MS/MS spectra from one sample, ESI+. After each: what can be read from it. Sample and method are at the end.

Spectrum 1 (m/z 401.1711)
401.1691:100[C21H25N2O6+ precursor] 86.0966:21[C5H12N+] 383.1969:17 185.1649:10 72.0811:7[C4H10N+] 213.1233:7[C10H17N2O3+ loss of C11H8O3] 213.1588:5 353.1858:3 189.1230:3[C8H17N2O3+] 70.0655:3[C4H8N+] 171.0916:2[C11H11N2+] 144.0804:2[C10H10N+] 143.1171:2[C7H15N2O+] 82.0651:2[C5H8N+] 120.0804:1[C8H10N+] 124.0759:1[C7H10NO+] 339.1313:1 213.1033:1
ID: Ion formula probably C21H25N2O6+. This scan alone may not settle the call. Estimated probability 0.64. RT 2.6 min.

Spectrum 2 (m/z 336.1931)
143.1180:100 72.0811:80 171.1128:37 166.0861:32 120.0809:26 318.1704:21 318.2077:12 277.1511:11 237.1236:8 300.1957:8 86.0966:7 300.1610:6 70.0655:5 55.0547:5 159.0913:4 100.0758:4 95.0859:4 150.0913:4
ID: By mass alone: 171.1128 C8H15N2O2+, 143.1180 C7H15N2O+, 120.0809 C8H10N+, 86.0966 C5H12N+, 72.0811 C4H10N+, 70.0655 C4H8N+. Commonly read as 120.0809 (phenylalanine immonium), though other structures fit. No formula scored well. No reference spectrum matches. RT 2.6 min.

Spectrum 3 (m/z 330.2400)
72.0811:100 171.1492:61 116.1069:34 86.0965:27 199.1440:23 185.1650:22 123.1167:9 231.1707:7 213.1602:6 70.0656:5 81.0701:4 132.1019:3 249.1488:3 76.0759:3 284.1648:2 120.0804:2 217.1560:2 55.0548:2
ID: By mass alone: 171.1492 C9H19N2O+, 116.1069 C6H14NO+, 86.0965 C5H12N+, 72.0811 C4H10N+, 70.0656 C4H8N+. Commonly read as 86.0965 (leucine or isoleucine immonium), though other structures fit. No formula scored well. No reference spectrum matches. RT 2.6 min.

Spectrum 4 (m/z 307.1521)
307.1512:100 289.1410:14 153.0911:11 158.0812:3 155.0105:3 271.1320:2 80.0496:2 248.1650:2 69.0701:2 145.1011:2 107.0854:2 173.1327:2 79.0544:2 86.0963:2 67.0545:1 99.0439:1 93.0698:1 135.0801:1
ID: Losses from the precursor: H2O to 289.1410, 2 H2O to 271.1320. By mass alone: 158.0812 C7H12NO3+, 153.0911 C9H13O2+, 135.0801 C9H11O+, 107.0854 C8H11+, 99.0439 C5H7O2+, 93.0698 C7H9+, 86.0963 C5H12N+, 80.0496 C5H6N+, 79.0544 C6H7+, 69.0701 C5H9+, 67.0545 C5H7+. No formula scored well. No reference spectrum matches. RT 2.6 min.

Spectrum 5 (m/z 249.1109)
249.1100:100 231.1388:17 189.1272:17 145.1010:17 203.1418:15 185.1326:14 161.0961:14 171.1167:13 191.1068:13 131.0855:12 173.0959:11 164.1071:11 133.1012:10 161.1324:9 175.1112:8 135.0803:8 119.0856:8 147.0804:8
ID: Losses from the precursor: C2H2O3 to 175.1112. By mass alone: 171.1167 C13H15+, 135.0803 C9H11O+, 131.0855 C10H11+, 119.0856 C9H11+. No formula scored well. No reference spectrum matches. RT 2.7 min.

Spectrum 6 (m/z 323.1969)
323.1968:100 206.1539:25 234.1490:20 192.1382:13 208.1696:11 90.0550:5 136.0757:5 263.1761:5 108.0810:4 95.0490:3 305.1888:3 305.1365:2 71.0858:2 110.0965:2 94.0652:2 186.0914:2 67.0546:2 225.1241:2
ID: Losses from the precursor: C2H4O2 to 263.1761. Tentative formulas, best first: C17H27N2O4+ (86% of fragment height). The first would be C17H26N2O4 as [M+H]+. Assuming C17H27N2O4+: assigned ions: 263.1761 C15H23N2O2+, 234.1490 C14H20NO2+, 225.1241 C11H17N2O3+, 208.1696 C13H22NO+, 206.1539 C13H20NO+, 192.1382 C12H18NO+, 136.0757 C8H10NO+, 110.0965 C7H12N+, 108.0810 C7H10N+, 95.0490 C6H7O+, 94.0652 C6H8N+, 90.0550 C3H8NO2+, 71.0858 C5H11+, 67.0546 C5H7+. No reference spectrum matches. RT 2.7 min.

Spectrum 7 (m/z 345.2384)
214.1801:100[C12H24NO2+ loss of C5H9NO3] 345.2391:55[C17H33N2O5+ precursor] 86.0966:15[C5H12N+] 196.1698:13[C12H22NO+ loss of C5H11NO4] 197.1534:11[C12H21O2+ loss of C5H12N2O3] 84.0808:11[C5H10N+] 178.1590:10[C12H20N+ loss of C5H13NO5] 286.2013:6[C15H28NO4+ loss of C2H5NO] 242.1757:6[C13H24NO3+ loss of C4H9NO2] 200.1843:5 87.0999:5 81.0700:5[C6H9+] 70.0655:5[C4H8N+] 82.0654:4[C5H8N+] 327.1349:4 90.0549:3 286.1400:3 96.0810:3
ID: Ion formula probably C17H33N2O5+. Estimated probability 0.71. RT 2.7 min.
Ranked candidates: 0.07 beta-aminoarteether, CC1CCC2C(C)C(OCCN)OC3OC4(C)CCC1C32OO4 as [M+NH4]+; 0.03 CNC(=O)CCC(=O)OCCCCCN1CC(C)OC(COC)C1 as [M+H]+; 0.90 other

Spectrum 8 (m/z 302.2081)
86.0965:100[C5H12N+] 143.1179:44[C7H15N2O+ loss of C7H13NO3] 171.1128:15[C8H15N2O2+ loss of C6H13NO2] 132.1019:11[C6H14NO2+ loss of C8H14N2O2] 189.1233:10[C8H17N2O3+ loss of C6H11NO] 75.0555:5[C2H7N2O+] 69.0702:4 302.2104:3[C14H28N3O4+ precursor]
ID: Tentatively Gly-Leu-Ile, CCC(C)C(NC(=O)C(CC(C)C)NC(=O)CN)C(=O)O or a related isomer (C14H27N3O4, [M+H]+). Estimated probability 0.50. RT 2.7 min.
Ranked candidates for C14H27N3O4 [M+H]+: 0.17 Gly-Ile-Ile, CCC(C)C(NC(=O)C(NC(=O)CN)C(C)CC)C(=O)O; 0.05 Gly-Leu-Ile, CCC(C)C(NC(=O)C(CC(C)C)NC(=O)CN)C(=O)O; 0.04 Gly-Ile-Leu, CCC(C)C(NC(=O)CN)C(=O)NC(CC(C)C)C(=O)O; 0.74 other

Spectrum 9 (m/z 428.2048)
184.0732:100[C5H15NO4P+] 104.1070:82[C5H14NO+] 86.0965:18[C5H12N+] 428.2007:16[C17H35NO9P+ precursor] 70.0654:7[C4H8N+] 410.1869:6 124.9997:4[C2H6O4P+] 60.0812:4 216.1424:4 215.1397:3 156.1020:3 100.0760:3 125.0959:3 258.1107:2 72.0811:2
ID: Probably LPC 9:1;O2, C17H34NO9P, as [M+H]+. Estimated probability 0.77. RT 2.7 min.

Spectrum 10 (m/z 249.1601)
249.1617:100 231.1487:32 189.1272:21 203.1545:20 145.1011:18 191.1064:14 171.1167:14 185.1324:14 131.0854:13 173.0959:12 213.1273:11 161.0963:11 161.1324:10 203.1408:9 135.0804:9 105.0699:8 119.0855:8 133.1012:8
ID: Losses from the precursor: H2O to 231.1487, CH2O2 to 203.1545. Tentative formulas, best first: C14H21N2O2+ (91% of fragment height). The first would be C14H20N2O2 as [M+H]+. Assuming C14H21N2O2+: fragment formulas: 231.1487 C14H19N2O+, 203.1545 C13H19N2+, 191.1064 C12H15O2+, 189.1272 C13H17O+, 173.0959 C12H13O+, 171.1167 C13H15+, 161.0963 C11H13O+, 135.0804 C9H11O+, 131.0854 C10H11+, 119.0855 C9H11+, 105.0699 C8H9+. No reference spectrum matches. RT 2.7 min.

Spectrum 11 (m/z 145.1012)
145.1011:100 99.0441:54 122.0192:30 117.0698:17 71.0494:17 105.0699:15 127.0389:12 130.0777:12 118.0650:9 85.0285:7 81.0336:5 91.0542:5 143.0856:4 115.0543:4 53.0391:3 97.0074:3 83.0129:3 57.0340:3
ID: Ion formula probably C11H13+. RT 2.7 min.

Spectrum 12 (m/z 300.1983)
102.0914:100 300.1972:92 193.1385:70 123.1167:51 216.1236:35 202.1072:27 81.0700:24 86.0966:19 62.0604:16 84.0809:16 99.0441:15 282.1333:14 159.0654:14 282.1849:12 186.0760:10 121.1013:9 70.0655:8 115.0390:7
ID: By mass alone: 102.0914 C5H12NO+, 99.0441 C5H7O2+, 86.0966 C5H12N+, 84.0809 C5H10N+, 81.0700 C6H9+, 70.0655 C4H8N+, 62.0604 C2H8NO+. Commonly read as 86.0966 (leucine or isoleucine immonium), 84.0809 (lysine or pipecolate immonium), though other structures fit. No formula scored well. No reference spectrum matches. RT 2.7 min.

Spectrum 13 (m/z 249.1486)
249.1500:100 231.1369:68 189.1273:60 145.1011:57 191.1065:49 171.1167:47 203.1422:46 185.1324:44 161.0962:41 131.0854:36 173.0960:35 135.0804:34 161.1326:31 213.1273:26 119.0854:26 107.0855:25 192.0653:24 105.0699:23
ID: Losses from the precursor: 2 H2O to 213.1273, CH2O2 to 203.1422, C2H4O2 to 189.1273, CH2O2 + H2O to 185.1324. By mass alone: 171.1167 C13H15+, 135.0804 C9H11O+, 131.0854 C10H11+, 119.0854 C9H11+, 107.0855 C8H11+, 105.0699 C8H9+. No formula scored well. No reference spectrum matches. RT 2.8 min.

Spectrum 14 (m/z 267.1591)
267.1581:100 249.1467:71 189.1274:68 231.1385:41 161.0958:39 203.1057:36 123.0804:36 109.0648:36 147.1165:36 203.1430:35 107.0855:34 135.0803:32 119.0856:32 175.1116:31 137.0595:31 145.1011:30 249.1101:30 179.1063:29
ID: Losses from the precursor: 2 H2O to 231.1385, CH2O2 + H2O to 203.1430. By mass alone: 135.0803 C9H11O+, 123.0804 C8H11O+, 119.0856 C9H11+, 109.0648 C7H9O+, 107.0855 C8H11+. No formula scored well. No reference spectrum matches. RT 2.8 min.

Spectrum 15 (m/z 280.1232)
280.1231:100[C12H18N5OS+ precursor] 196.0651:84[C7H10N5S+ loss of C5H8O] 217.1225:25 86.0965:22[C5H12N+ loss of C7H6N4OS] 262.1121:14[C12H16N5S+ loss of H2O] 120.0808:9[C8H10N+ loss of C4H8N4OS] 121.0842:9 189.0909:9 87.0998:8 238.1444:5 173.1323:5 203.1068:5 262.1447:5 221.1175:5 263.1288:4 245.0859:4[C12H13N4S+ loss of H2O + NH3] 152.0567:4[C5H6N5O+ loss of C7H12S] 145.1016:3
ID: Ion C12H18N5OS+, likely [M+H]+ of C12H17N5OS; structure open. This scan alone may not settle the call. Estimated probability 0.88. RT 2.8 min.
Ranked candidates for C12H17N5OS [M+H]+: 0.15 CSc1nc(NCC=C(C)CO)c2c(ncn2C)n1; 0.05 CSc1nc(NCC=C(C)CO)c2ncn(C)c2n1 (in silico); 0.04 CSc1nc(N(C)CC=C(C)CO)c2[nH]cnc2n1 (in silico); 0.76 other

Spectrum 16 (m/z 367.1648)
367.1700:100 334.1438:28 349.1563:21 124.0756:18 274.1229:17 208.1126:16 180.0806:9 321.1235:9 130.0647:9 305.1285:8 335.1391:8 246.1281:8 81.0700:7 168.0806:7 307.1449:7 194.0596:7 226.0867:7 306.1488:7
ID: Losses from the precursor: CH4O to 335.1391, C2H6O to 321.1235, C2H4O2 to 307.1449. By mass alone: 130.0647 C9H8N+, 124.0756 C7H10NO+, 81.0700 C6H9+. Commonly read as 130.0647 (indole methylene), though other structures fit. No formula scored well. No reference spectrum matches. RT 2.8 min.

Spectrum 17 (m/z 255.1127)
255.1128:100[C15H15N2O2+ precursor] 141.1021:69 237.1022:64[C15H13N2O+ loss of H2O] 209.1071:25[C14H13N2+ loss of CH2O2] 196.1695:20 82.0653:19[C5H8N+ loss of C10H7NO2] 124.0756:14[C7H10NO+ loss of C8H5NO]
ID: Ion C15H15N2O2+, likely [M+H]+ of C15H14N2O2; structure open. Estimated probability 0.94. RT 2.9 min.
Ranked candidates for C15H14N2O2 [M+H]+: 0.15 O=C(O)CCCc1nccc2c1[nH]c1ccccc12 (in silico); 0.13 Oxopropaline G, Cc1cnc(C(=O)CCO)c2[nH]c3ccccc3c12; 0.04 4-(1H-perimidin-2-yl)butanoic acid, O=C(O)CCCC1=Nc2cccc3cccc(c23)N1; 0.68 other

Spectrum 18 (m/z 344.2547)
86.0965:100[C5H12N+] 185.1648:67[C10H21N2O+ loss of C7H13NO3] 72.0811:56[C4H10N+] 213.1597:25[C11H21N2O2+ loss of C6H13NO2] 245.1860:10[C12H25N2O3+ loss of C5H9NO] 199.1801:8[C11H23N2O+ loss of C6H11NO3] 227.1759:3 132.1018:3 231.1704:2
ID: Tentatively Val-Leu-Ile, CCC(C)C(NC(=O)C(CC(C)C)NC(=O)C(N)C(C)C)C(=O)O or a related isomer (C17H33N3O4, [M+H]+). Estimated probability 0.52. RT 2.9 min.
Ranked candidates for C17H33N3O4 [M+H]+: 0.06 Val-Ile-Ile, CCC(C)C(NC(=O)C(NC(=O)C(N)C(C)C)C(C)CC)C(=O)O; 0.04 Val-Ile-Leu, CCC(C)C(NC(=O)C(N)C(C)C)C(=O)NC(CC(C)C)C(=O)O; 0.03 Val-Leu-Ile, CCC(C)C(NC(=O)C(CC(C)C)NC(=O)C(N)C(C)C)C(=O)O; 0.87 other

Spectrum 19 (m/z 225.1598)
211.1440:100[C11H19N2O2+ loss of CH2] 225.1609:11[C12H21N2O2+ precursor] 193.1331:2
ID: Ion C12H21N2O2+, likely [M+H]+ of C12H20N2O2; structure open. Estimated probability 0.72. RT 2.9 min.
Ranked candidates for C12H20N2O2 [M+H]+: 0.25 methyl 1,5-dimethyl-2-pentylimidazole-4-carboxylate, CCCCCc1nc(C(=O)OC)c(C)n1C; 0.75 other

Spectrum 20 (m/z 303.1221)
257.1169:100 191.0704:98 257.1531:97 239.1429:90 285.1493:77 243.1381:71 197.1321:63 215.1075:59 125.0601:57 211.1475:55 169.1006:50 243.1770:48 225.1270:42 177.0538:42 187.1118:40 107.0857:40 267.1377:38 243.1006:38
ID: Losses from the precursor: CH2O2 to 257.1169, C2H4O2 to 243.1006. By mass alone: 125.0601 C7H9O2+, 107.0857 C8H11+. No formula scored well. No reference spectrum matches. RT 3.0 min.

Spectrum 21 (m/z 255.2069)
141.1021:100[C7H13N2O+ loss of C7H14O] 196.1694:28[C12H22NO+ loss of C2H5NO] 82.0652:23[C5H8N+ loss of C9H19NO2] 124.0756:17[C7H10NO+ loss of C7H17NO] 255.2066:9[C14H27N2O2+ precursor]
ID: Ion formula probably C14H27N2O2+. This ion alone may not settle the call. Estimated probability 0.72. RT 3.0 min.

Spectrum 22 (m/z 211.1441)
211.1451:100[C11H19N2O2+ precursor] 165.1102:36 165.0913:23[C10H13O2+ loss of CH6N2] 169.1010:20 193.1220:20 147.1168:18 119.0855:18[C9H11+ loss of C2H8N2O2] 137.0960:16[C9H13O+ loss of C2H6N2O] 175.1119:16 183.1178:16 133.1016:16 95.0490:15[C6H7O+ loss of C5H12N2O] 99.0440:14[C5H7O2+ loss of C6H12N2] 123.0804:14[C8H11O+ loss of C3H8N2O] 95.0857:14[C7H11+ loss of C4H8N2O2] 151.1123:14[C10H15O+ loss of CH4N2O] 109.0645:14[C7H9O+ loss of C4H10N2O] 137.0593:14[C8H9O2+ loss of C3H10N2]
ID: Ion formula probably C11H19N2O2+. This spectrum alone may not be enough to confirm it. Estimated probability 0.84. RT 3.0 min.

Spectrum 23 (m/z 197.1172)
179.1063:100[C11H15O2+ loss of H2O] 197.1170:54[C11H17O3+ precursor] 137.0960:46[C9H13O+ loss of C2H4O2] 133.1011:44 107.0855:42[C8H11+ loss of C3H6O3] 135.1167:40 151.1116:30[C10H15O+ loss of CH2O2] 161.0960:30[C11H13O+ loss of 2 H2O] 82.0652:29 113.0596:29[C6H9O2+ loss of C5H8O] 169.1009:28 182.1087:23 109.1011:22[C8H13+ loss of C3H4O3] 109.0646:18[C7H9O+ loss of C4H8O2] 155.0711:17[C8H11O3+ loss of C3H6] 137.0599:17[C8H9O2+ loss of C3H8O] 155.0841:17 83.0492:15[C5H7O+ loss of C6H10O2]
ID: Likely Loliolide, CC1(C)CC(O)CC2(C)OC(=O)C=C12 (C11H16O3, [M+H]+). Estimated probability 0.79. RT 3.0 min.
Ranked candidates for C11H16O3 [M+H]+: 0.79 Loliolide, CC1(C)CC(O)CC2(C)OC(=O)C=C12; 0.21 other

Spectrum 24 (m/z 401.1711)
401.1705:100[C21H25N2O6+ precursor] 86.0965:22[C5H12N+] 72.0810:12[C4H10N+] 185.1647:5 171.1126:3[C8H15N2O2+] 213.1604:2 129.1021:2[C6H13N2O+] 143.1180:2[C7H15N2O+] 157.0972:2[C7H13N2O2+] 70.0654:2[C4H8N+] 270.1813:2 200.0939:2 245.1858:2 231.1702:1 132.1019:1[C6H14NO2+] 174.0549:1[C10H8NO2+] 130.0648:1[C9H8N+] 100.0756:1[C5H10NO+]
ID: Ion formula probably C21H25N2O6+. This ion alone may not settle the call. Estimated probability 0.61. RT 3.0 min.

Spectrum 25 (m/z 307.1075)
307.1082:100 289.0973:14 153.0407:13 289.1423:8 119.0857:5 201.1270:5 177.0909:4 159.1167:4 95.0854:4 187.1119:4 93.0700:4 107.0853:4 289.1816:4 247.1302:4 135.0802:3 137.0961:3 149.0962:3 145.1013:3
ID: Ion formula C18H15N2O3+; adduct and structure open. This scan alone may not settle the call. RT 3.0 min.

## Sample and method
Source given for the study: environmental samples
Acquired on: Q Exactive
Preparation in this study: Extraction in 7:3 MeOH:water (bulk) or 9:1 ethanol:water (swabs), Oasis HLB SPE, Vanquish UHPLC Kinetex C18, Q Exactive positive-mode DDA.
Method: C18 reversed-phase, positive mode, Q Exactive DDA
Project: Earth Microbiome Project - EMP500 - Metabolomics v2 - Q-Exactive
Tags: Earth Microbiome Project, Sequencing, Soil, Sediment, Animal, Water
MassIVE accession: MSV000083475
